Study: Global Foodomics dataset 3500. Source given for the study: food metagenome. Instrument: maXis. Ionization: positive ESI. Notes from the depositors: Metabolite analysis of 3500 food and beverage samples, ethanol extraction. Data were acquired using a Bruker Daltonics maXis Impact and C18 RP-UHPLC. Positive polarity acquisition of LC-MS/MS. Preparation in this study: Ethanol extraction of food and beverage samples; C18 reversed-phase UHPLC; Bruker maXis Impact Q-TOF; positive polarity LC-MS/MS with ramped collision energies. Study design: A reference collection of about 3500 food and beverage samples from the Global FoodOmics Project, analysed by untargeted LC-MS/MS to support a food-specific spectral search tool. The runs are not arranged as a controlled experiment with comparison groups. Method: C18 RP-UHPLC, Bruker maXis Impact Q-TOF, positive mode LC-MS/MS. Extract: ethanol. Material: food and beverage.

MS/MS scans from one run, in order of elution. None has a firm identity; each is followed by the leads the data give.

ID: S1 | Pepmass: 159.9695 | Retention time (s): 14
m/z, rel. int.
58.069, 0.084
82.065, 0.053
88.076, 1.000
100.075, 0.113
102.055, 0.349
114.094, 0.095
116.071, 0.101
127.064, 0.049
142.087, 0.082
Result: Unassigned.

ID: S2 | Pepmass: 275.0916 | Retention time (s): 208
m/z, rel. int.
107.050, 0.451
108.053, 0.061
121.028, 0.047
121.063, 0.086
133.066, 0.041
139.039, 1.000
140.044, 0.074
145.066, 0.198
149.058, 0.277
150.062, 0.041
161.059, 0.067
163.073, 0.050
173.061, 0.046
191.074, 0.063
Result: C15H15O5+; most likely C15H14O5 as [M+H]+. No structure assigned. Likely class: Stilbenes. A better scan would help confirm this. (p = 0.92).
Fragment ions: m/z 107.050 C7H7O+ | m/z 121.028 C7H5O2+ | m/z 139.039 C7H7O3+ | m/z 145.066 C10H9O+
Structure candidates for C15H14O5 [M+H]+, most likely first: 2,5-dihydroxy-4-[1-(4-hydroxyphenyl)ethyl]benzoic acid, CC(c1ccc(O)cc1)c1cc(O)c(C(=O)O)cc1O: 0.07 | 2,4-dihydroxy-6-[2-(4-hydroxyphenyl)ethyl]benzoic acid, O=C(O)c1c(O)cc(O)cc1CCc1ccc(O)cc1 (in silico): 0.07 | something else: 0.86

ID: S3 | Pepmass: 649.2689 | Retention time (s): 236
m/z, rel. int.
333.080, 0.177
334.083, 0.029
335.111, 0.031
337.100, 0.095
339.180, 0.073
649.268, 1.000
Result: Tentative formulas, best first: C27H46NaO16+ (100% of fragment height).

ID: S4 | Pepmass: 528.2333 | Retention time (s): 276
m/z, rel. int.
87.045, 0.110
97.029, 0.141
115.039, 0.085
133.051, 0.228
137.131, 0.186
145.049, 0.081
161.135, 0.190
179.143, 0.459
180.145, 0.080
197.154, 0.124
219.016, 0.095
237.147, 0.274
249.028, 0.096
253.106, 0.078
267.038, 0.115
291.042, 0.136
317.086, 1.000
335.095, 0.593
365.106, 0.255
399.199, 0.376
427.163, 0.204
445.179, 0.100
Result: By mass alone: 133.051 C6H5N4+, 87.045 C4H7O2+.

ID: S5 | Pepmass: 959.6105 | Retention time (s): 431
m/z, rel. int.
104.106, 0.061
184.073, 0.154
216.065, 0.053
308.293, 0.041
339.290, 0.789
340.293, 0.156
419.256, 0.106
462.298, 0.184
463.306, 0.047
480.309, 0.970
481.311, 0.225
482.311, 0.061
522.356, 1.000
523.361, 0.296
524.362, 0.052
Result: Best ion formula, uncertain: C46H93N2O14P2+. Likely class: Glycerophospholipids. (p = 0.76).
Fragment ions: m/z 104.106 C5H14NO+ | m/z 184.073 C5H15NO4P+ | m/z 339.290 C21H39O3+ | m/z 462.298 C23H45NO6P+ | m/z 480.309 C23H47NO7P+

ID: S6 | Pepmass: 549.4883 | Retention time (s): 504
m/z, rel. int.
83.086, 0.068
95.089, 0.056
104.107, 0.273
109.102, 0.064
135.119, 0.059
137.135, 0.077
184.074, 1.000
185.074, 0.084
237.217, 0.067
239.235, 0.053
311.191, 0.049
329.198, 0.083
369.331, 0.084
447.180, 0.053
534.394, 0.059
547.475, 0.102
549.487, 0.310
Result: By mass alone: 109.102 C8H13+, 83.086 C6H11+.

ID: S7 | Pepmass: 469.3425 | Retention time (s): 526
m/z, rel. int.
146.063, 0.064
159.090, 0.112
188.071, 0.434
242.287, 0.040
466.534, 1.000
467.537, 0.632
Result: C29H45N2O3+; most likely C29H44N2O3 as [M+H]+. No structure assigned. Some main peaks are unassigned, so the spectrum may be mixed.

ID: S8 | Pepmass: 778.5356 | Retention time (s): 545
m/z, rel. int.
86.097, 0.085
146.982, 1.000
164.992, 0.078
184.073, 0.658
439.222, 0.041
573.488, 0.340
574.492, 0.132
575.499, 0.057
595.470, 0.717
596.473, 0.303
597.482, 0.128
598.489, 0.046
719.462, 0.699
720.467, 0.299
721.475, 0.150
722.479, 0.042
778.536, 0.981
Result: C42H78NNaO8P+; most likely C42H78NO8P as [M+Na]+. No structure assigned. Likely class: Glycerophospholipids. (p = 0.87).
Fragment ions: m/z 86.097 C5H12N+ | m/z 146.982 C2H5NaO4P+ | m/z 164.992 C2H7NaO5P+ | m/z 439.222 C21H37NaO6P+ | m/z 719.462 C39H69NaO8P+ (C3H9N lost) | m/z 778.536 precursor

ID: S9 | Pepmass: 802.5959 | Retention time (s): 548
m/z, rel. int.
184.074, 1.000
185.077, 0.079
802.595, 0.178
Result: C44H85NO9P+; most likely C44H84NO9P as [M+H]+. No structure assigned. Likely class: Glycerophospholipids. (p = 0.86).
Fragment ions: m/z 184.074 C5H15NO4P+ | m/z 802.595 precursor

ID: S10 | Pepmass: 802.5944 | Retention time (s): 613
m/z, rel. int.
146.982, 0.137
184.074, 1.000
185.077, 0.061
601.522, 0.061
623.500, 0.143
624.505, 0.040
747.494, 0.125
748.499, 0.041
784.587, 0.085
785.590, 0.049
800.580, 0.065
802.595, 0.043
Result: C44H85NO9P+; most likely C44H84NO9P as [M+H]+. No structure assigned. (p = 0.89).
Fragment ions: m/z 184.074 C5H15NO4P+ | m/z 601.522 C39H69O4+ | m/z 623.500 C34H72O7P+ | m/z 784.587 C44H83NO8P+ (H2O lost) | m/z 802.595 precursor

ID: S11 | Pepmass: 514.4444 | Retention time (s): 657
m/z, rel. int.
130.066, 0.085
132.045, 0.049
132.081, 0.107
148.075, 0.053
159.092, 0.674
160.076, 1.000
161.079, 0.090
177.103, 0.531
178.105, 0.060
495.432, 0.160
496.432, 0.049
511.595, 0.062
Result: [M+H]+ of C33H56N2O2; a weak lead is N-[2-(5-hydroxy-1H-indol-3-yl)ethyl]tricosanamide, CCCCCCCCCCCCCCCCCCCCCCC(=O)NCCc1c[nH]c2ccc(O)cc12 or something close to it. Likely class: Indoles and derivatives. What was isolated is the M+1 isotope of that ion. (p = 0.63)

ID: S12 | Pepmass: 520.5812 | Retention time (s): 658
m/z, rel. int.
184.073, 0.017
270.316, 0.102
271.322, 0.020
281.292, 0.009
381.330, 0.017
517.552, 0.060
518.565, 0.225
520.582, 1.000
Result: Best ion formula, uncertain: C36H74N+.

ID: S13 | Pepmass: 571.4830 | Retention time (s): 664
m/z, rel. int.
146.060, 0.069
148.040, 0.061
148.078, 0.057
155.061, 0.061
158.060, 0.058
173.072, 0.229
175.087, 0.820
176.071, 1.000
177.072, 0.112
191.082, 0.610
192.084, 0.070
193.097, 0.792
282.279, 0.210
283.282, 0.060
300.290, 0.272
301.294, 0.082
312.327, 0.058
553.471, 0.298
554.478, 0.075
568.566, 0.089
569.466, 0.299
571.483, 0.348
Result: C36H63N2O3+; most likely C36H62N2O3 as [M+H]+. No structure assigned. Likely class: Indoles and derivatives. (p = 0.81).
Fragment ions: m/z 146.060 C9H8NO+ | m/z 148.040 C8H6NO2+ | m/z 155.061 C10H7N2+ | m/z 158.060 C10H8NO+ | m/z 173.072 C10H9N2O+ | m/z 175.087 C10H11N2O+ | m/z 176.071 C10H10NO2+ | m/z 191.082 C10H11N2O2+ | m/z 193.097 C10H13N2O2+ | m/z 282.279 C18H36NO+ | m/z 300.290 C18H38NO2+ | m/z 312.327 C20H42NO+ | m/z 571.483 precursor
Structure candidates for C36H62N2O3 [M+H]+, most likely first: CCCCCCCCCCCCCCCCCCCCCCCCCC(=O)NCCc1c[nH]c2ccc(O)c(O)c12 (in silico): 0.11 | CCCCCCCCCCCCCCCCCCCCCCCCCC(=O)NCCc1c[nH]c2cc(O)c(O)cc12 (in silico): 0.08 | CCCCCCCCCCCCCCCCCCCCCCCCCC(=O)NCCc1c[nH]c2c(O)cc(O)cc12 (in silico): 0.03 | something else: 0.78

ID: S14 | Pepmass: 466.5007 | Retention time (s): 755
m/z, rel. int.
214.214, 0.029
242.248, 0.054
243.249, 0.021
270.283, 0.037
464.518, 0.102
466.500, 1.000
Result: Best ion formula, uncertain: C31H64NO+. A better scan would help confirm this.
